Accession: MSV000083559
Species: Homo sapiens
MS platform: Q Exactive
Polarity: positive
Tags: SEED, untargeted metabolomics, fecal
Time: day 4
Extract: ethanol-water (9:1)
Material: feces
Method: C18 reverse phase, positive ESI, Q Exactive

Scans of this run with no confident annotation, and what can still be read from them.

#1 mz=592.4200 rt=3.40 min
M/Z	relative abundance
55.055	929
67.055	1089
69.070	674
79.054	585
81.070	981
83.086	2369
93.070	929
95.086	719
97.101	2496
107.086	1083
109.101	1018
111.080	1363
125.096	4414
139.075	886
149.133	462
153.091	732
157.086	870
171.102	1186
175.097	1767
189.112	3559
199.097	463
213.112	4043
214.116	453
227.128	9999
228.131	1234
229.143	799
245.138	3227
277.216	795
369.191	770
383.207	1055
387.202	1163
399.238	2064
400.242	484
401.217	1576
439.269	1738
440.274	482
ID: Formula candidates: C34H58NO7+ (score 0.52, explains 88%). Assuming C34H58NO7+: main product ions: 439.269 C24H39O7+, 399.238 C21H35O7+, 383.207 C20H31O7+, 369.191 C19H29O7+, 277.216 C18H29O2+, 245.138 C12H21O5+, 229.143 C12H21O4+, 227.128 C12H19O4+, 213.112 C11H17O4+, 199.097 C10H15O4+, 189.112 C9H17O4+, 175.097 C8H15O4+, 171.102 C9H15O3+, 157.086 C8H13O3+, 153.091 C9H13O2+, 149.133 C11H17+, 139.075 C8H11O2+, 125.096 C8H13O+, 111.080 C7H11O+, 109.101 C8H13+, 107.086 C8H11+, 97.101 C7H13+, 95.086 C7H11+, 93.070 C7H9+, 83.086 C6H11+, 81.070 C6H9+, 79.054 C6H7+, 69.070 C5H9+, 67.055 C5H7+, 55.055 C4H7+. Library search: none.

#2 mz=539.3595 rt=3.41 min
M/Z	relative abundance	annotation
55.055	3313	C4H7+
59.050	2685	C3H7O+
67.055	3615	C5H7+
69.070	2575	C5H9+
79.054	2900	C6H7+
81.070	6113	C6H9+
83.086	3884	C6H11+
89.060	5820
93.070	4680	C7H9+
95.086	5000	C7H11+
97.101	6406	C7H13+
99.044	2434	C5H7O2+
103.039	3547	C4H7O3+
105.070	2479	C8H9+
107.086	6601	C8H11+
109.101	5805	C8H13+
111.080	2109	C7H11O+
119.086	3125	C9H11+
121.101	3005	C9H13+
123.117	2107	C9H15+
125.096	9999	C8H13O+
133.086	3161
133.101	3247	C10H13+
135.081	2107	C9H11O+
135.117	2656	C10H15+
143.106	2346	C8H15O2+
147.117	3230	C11H15+
149.060	2861	C9H9O2+
151.112	2783	C10H15O+
153.091	2279	C9H13O2+
161.133	2433	C12H17+
189.113	4917	C9H17O4+
227.128	9887	C12H19O4+
245.137	3227	C12H21O5+
277.216	4480	C18H29O2+
521.350	2300	C30H49O7+ (H2O lost)
ID: Ion formula probably C30H51O8+. This scan alone may not settle the call.

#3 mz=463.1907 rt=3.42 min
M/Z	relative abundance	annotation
69.070	331	C5H9+
81.070	654	C6H9+
85.029	480	C4H5O2+
89.060	720	C4H9O2+
93.070	353	C7H9+
95.086	589	C7H11+
97.101	513	C7H13+
105.070	308	C8H9+
107.086	495	C8H11+
109.101	553	C8H13+
119.086	335	C9H11+
121.101	449	C9H13+
125.096	902	C8H13O+
126.022	746
133.086	381	C6H13O3+
133.101	387	C10H13+
141.018	1288	C6H5O4+
143.107	489	C8H15O2+
147.117	503	C11H15+
149.060	505	C9H9O2+
161.133	303	C12H17+
163.076	359	C10H11O2+
165.092	370	C10H13O2+
189.112	385	C9H17O4+
191.107	1717	C12H15O2+
205.122	1488	C13H17O2+
217.123	375	C14H17O2+
227.128	536	C12H19O4+
233.079	421	C11H14NaO4+
243.084	726	C9H16NaO6+
245.135	521	C10H22NaO5+
259.155	395	C13H23O5+
287.200	1134
347.111	1233	C16H20NaO7+
429.251	338
463.193	9999	C22H32NaO9+ precursor
ID: Ion formula probably C22H32NaO9+. This scan alone may not settle the call.

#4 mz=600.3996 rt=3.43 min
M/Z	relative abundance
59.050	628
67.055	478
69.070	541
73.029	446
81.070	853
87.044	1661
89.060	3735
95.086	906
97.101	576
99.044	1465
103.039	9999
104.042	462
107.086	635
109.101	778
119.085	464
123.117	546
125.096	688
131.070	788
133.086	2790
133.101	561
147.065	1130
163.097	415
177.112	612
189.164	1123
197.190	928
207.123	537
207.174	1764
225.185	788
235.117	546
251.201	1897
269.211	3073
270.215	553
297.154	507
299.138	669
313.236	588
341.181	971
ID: Low-mass fragments fit 133.101 C10H13+, 123.117 C9H15+, 109.101 C8H13+, 107.086 C8H11+, 103.039 C4H7O3+, 97.101 C7H13+, 95.086 C7H11+, 89.060 C4H9O2+, 87.044 C4H7O2+, 81.070 C6H9+, 69.070 C5H9+, 59.050 C3H7O+. Formula candidates: C32H59NO7P+ (score 0.20, explains 100%); C30H60NNaO7P+ (score 0.13, explains 100%). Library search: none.

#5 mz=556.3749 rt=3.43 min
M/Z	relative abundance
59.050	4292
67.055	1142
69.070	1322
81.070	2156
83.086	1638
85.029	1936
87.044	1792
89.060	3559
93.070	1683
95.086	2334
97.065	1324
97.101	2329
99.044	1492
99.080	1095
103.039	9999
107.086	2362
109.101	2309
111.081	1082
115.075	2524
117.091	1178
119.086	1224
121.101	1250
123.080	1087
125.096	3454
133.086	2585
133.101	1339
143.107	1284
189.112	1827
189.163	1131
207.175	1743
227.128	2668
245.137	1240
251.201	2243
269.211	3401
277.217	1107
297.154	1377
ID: Low-mass fragments fit 133.101 C10H13+, 121.101 C9H13+, 119.086 C9H11+, 109.101 C8H13+, 107.086 C8H11+, 103.039 C4H7O3+, 97.101 C7H13+, 95.086 C7H11+, 93.070 C7H9+, 89.060 C4H9O2+, 87.044 C4H7O2+, 85.029 C4H5O2+, 83.086 C6H11+, 81.070 C6H9+, 69.070 C5H9+, 67.055 C5H7+, 59.050 C3H7O+. Formula candidates: C30H55NO6P+ (score 0.48, explains 100%). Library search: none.

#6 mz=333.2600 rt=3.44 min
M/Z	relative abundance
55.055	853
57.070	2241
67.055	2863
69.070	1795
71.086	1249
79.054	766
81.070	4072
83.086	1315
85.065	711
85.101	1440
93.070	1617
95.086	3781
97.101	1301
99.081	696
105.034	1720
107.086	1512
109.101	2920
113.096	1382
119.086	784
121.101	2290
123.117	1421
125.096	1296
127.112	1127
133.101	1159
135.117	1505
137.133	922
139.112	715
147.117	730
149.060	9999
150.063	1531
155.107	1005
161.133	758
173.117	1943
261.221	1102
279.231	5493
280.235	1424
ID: Low-mass fragments fit 161.133 C12H17+, 147.117 C11H15+, 137.133 C10H17+, 135.117 C10H15+, 133.101 C10H13+, 123.117 C9H15+, 121.101 C9H13+, 119.086 C9H11+, 109.101 C8H13+, 107.086 C8H11+, 97.101 C7H13+, 95.086 C7H11+, 93.070 C7H9+, 85.101 C6H13+, 83.086 C6H11+, 81.070 C6H9+, 79.054 C6H7+, 71.086 C5H11+, 69.070 C5H9+, 67.055 C5H7+, 57.070 C4H9+, 55.055 C4H7+. Formula: undetermined. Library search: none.

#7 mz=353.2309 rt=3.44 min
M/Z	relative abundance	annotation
55.055	158	C4H7+
67.055	307	C5H7+
69.070	191	C5H9+
71.086	291	C5H11+
79.055	167	C6H7+
81.070	493	C6H9+
83.086	154	C6H11+
93.070	425	C7H9+
95.086	494	C7H11+
97.065	167	C6H9O+
97.101	188	C7H13+
99.044	227	C5H7O2+
99.081	1187	C6H11O+
105.034	529	C7H5O+
107.086	286	C8H11+
109.101	348	C8H13+
111.081	156	C7H11O+
113.060	659	C6H9O2+
119.086	152	C9H11+
121.101	186	C9H13+
123.081	153	C8H11O+
125.096	253	C8H13O+
127.075	1213	C7H11O2+
133.101	177	C10H13+
135.117	209	C10H15+
147.117	152	C11H15+
149.060	3796	C9H9O2+
149.133	169	C11H17+
163.076	458	C10H11O2+
171.102	903	C9H15O3+
187.133	457	C10H19O3+
231.063	228
261.221	168
308.221	205
335.220	457	C18H32NaO4+ (H2O lost)
353.230	9999	C18H34NaO5+ precursor
ID: Ion formula probably C18H34NaO5+.

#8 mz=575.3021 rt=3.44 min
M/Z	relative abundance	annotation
55.055	1343	C4H7+
59.050	2751	C3H7O+
67.055	1509	C5H7+
69.070	1263	C5H9+
71.049	1316	C4H7O+
79.054	1315	C6H7+
81.070	2442	C6H9+
83.086	3669	C6H11+
85.065	1191	C5H9O+
89.060	1662	C4H9O2+
93.070	2119	C7H9+
95.086	2627	C7H11+
97.065	1363	C6H9O+
97.101	3728	C7H13+
107.086	2873	C8H11+
109.101	2484	C8H13+
111.081	2186	C7H11O+
121.101	1354	C9H13+
123.081	1778	C8H11O+
125.096	6879	C8H13O+
133.101	1299	C10H13+
135.080	1102	C9H11O+
139.075	1286	C8H11O2+
143.070	1929	C7H11O3+
143.107	1750	C8H15O2+
153.091	1416	C9H13O2+
157.086	1263	C8H13O3+
175.097	2023	C8H15O4+
189.112	3967	C9H17O4+
199.097	1242	C10H15O4+
213.112	4287	C11H17O4+
227.128	9999	C12H19O4+
228.131	1363
231.122	1265	C11H19O5+
245.138	2027	C12H21O5+
387.201	1960	C19H31O8+
ID: Ion formula probably C28H47O12+.

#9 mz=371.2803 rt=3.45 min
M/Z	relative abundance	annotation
55.055	2497	C4H7+
67.055	6005	C5H7+
69.070	4668	C5H9+
71.086	3174	C5H11+
73.029	2108	C3H5O2+
79.054	2981	C6H7+
81.070	9921	C6H9+
83.086	3601	C6H11+
89.060	8998
93.070	5532	C7H9+
95.086	9999	C7H11+
97.101	2486	C7H13+
99.081	3581	C6H11O+
105.034	3081	C7H5O+
105.070	2368	C8H9+
107.086	4521	C8H11+
109.101	5834	C8H13+
113.096	2452	C7H13O+
119.086	2396	C9H11+
121.101	4074	C9H13+
122.027	2394
123.117	2558	C9H15+
125.096	3091	C8H13O+
132.012	4611
133.086	5537
133.101	2895	C10H13+
135.117	3296	C10H15+
147.117	2751	C11H15+
149.060	4165	C9H9O2+
149.133	2331	C11H17+
163.076	8983	C10H11O2+
279.231	4365	C18H31O2+ (C3H8O3 lost)
312.199	5624
326.215	4016
353.270	2549	C21H37O4+ (H2O lost)
371.277	6913	C21H39O5+ precursor
ID: Ion formula probably C21H39O5+.

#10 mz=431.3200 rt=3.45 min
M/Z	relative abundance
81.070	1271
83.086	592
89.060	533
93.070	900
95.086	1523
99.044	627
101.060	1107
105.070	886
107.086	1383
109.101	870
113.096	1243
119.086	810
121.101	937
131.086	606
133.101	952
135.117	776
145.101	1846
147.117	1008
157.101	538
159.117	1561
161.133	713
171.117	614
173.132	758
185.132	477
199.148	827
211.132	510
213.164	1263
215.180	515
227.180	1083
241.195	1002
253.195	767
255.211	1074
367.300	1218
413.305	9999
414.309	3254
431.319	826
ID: Low-mass fragments fit 173.132 C13H17+, 171.117 C13H15+, 161.133 C12H17+, 159.117 C12H15+, 157.101 C12H13+, 147.117 C11H15+, 145.101 C11H13+, 135.117 C10H15+, 133.101 C10H13+, 131.086 C10H11+, 121.101 C9H13+, 119.086 C9H11+, 109.101 C8H13+, 107.086 C8H11+, 105.070 C8H9+, 95.086 C7H11+, 93.070 C7H9+, 89.060 C4H9O2+, 83.086 C6H11+, 81.070 C6H9+. Formula: undetermined. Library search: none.

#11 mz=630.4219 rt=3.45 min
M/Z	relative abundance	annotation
55.055	2107	C4H7+
59.050	4719	C3H7O+
67.055	1802	C5H7+
69.070	4421	C5H9+
81.070	4516	C6H9+
83.086	3061	C6H11+
89.060	9999	C4H9O2+
93.070	2551	C7H9+
95.086	4065	C7H11+
97.101	3803	C7H13+
99.044	1921	C5H7O2+
107.086	4355	C8H11+
109.101	4677	C8H13+
111.117	1839	C8H15+
119.086	1972	C9H11+
121.101	2680	C9H13+
123.117	1854	C9H15+
125.096	3781	C8H13O+
126.022	1742
127.112	4384	C8H15O+
131.070	2052	C6H11O3+
133.086	6601	C6H13O3+
133.101	1838	C10H13+
135.117	2324	C10H15+
141.018	4091	C6H5O4+
147.117	2218	C11H15+
149.133	1821	C11H17+
161.133	1974	C12H17+
175.148	2014	C13H19+
189.113	2380	C9H17O4+
227.127	3769	C12H19O4+
365.321	3413
383.331	9486
384.334	3225
400.330	4179
401.336	1837
ID: Ion formula probably C33H60NO10+. This scan alone may not settle the call.

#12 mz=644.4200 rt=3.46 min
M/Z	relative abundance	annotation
59.050	2656	C3H7O+
67.055	1213	C5H7+
81.070	2519	C6H9+
83.086	1354	C6H11+
85.065	1322	C5H9O+
87.044	2280	C4H7O2+
89.060	6908	C4H9O2+
93.070	1722	C7H9+
95.086	2374	C7H11+
97.065	1445	C6H9O+
97.101	1841	C7H13+
99.044	1695	C5H7O2+
103.039	9999	C4H7O3+
107.086	2162	C8H11+
109.065	1200	C7H9O+
109.101	2369	C8H13+
111.081	1433	C7H11O+
119.085	1363	C9H11+
121.101	1914	C9H13+
123.081	1521	C8H11O+
125.096	3711	C8H13O+
133.086	4130	C6H13O3+
133.101	1603	C10H13+
135.117	1637	C10H15+
145.101	1471	C11H13+
147.065	1454	C6H11O4+
147.117	1203	C11H15+
149.097	1195	C10H13O+
163.112	1791	C11H15O+
189.112	1150	C9H17O4+
207.174	1708	C14H23O+
227.128	3867	C12H19O4+
251.201	1644	C16H27O2+
269.211	3606	C16H29O3+
333.203	1748
447.348	1202	C28H47O4+
ID: Ion formula probably C30H62NO13+.

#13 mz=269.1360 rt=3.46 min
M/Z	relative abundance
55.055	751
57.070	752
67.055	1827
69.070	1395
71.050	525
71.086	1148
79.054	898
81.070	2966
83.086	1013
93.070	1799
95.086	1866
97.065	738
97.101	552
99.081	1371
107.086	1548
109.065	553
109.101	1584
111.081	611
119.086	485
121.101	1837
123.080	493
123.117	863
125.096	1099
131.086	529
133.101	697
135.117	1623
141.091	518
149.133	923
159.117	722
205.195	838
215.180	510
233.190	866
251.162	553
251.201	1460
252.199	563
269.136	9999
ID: Low-mass fragments fit 159.117 C12H15+, 133.101 C10H13+, 131.086 C10H11+, 123.117 C9H15+, 119.086 C9H11+, 109.101 C8H13+, 107.086 C8H11+, 97.101 C7H13+, 95.086 C7H11+, 93.070 C7H9+, 83.086 C6H11+, 81.070 C6H9+, 79.054 C6H7+, 71.086 C5H11+, 71.050 C4H7O+, 69.070 C5H9+, 67.055 C5H7+, 57.070 C4H9+, 55.055 C4H7+. Formula: undetermined. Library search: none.

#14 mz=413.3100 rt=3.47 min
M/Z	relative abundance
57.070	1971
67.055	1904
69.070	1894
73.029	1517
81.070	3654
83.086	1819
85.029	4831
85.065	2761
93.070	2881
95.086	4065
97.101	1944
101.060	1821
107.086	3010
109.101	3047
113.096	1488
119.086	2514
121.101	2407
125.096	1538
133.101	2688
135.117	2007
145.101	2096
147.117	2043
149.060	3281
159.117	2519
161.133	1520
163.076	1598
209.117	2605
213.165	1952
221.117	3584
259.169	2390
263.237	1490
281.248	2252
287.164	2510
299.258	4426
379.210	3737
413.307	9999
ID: Low-mass fragments fit 161.133 C12H17+, 159.117 C12H15+, 147.117 C11H15+, 145.101 C11H13+, 135.117 C10H15+, 133.101 C10H13+, 121.101 C9H13+, 119.086 C9H11+, 109.101 C8H13+, 107.086 C8H11+, 97.101 C7H13+, 95.086 C7H11+, 93.070 C7H9+, 85.029 C4H5O2+, 83.086 C6H11+, 81.070 C6H9+, 73.029 C3H5O2+, 69.070 C5H9+, 67.055 C5H7+, 57.070 C4H9+. Formula: undetermined. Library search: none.

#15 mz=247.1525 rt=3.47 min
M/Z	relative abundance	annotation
57.070	1648	C4H9+
67.055	279
71.013	1894	C3H3O2+
89.023	9999	C3H5O3+
90.027	335
109.101	691	C8H13+
124.087	4565
125.090	303
145.086	1036	C7H13O3+
173.118	256
ID: Tentatively dibutyl (s)-malate, CCCCOC(=O)CC(O)C(=O)OCCCC (C12H22O5, [M+H]+). Class: Hydroxy acids and derivatives.
Structure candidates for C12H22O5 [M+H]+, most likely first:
0.67 dibutyl (s)-malate, CCCCOC(=O)CC(O)C(=O)OCCCC
0.33 other
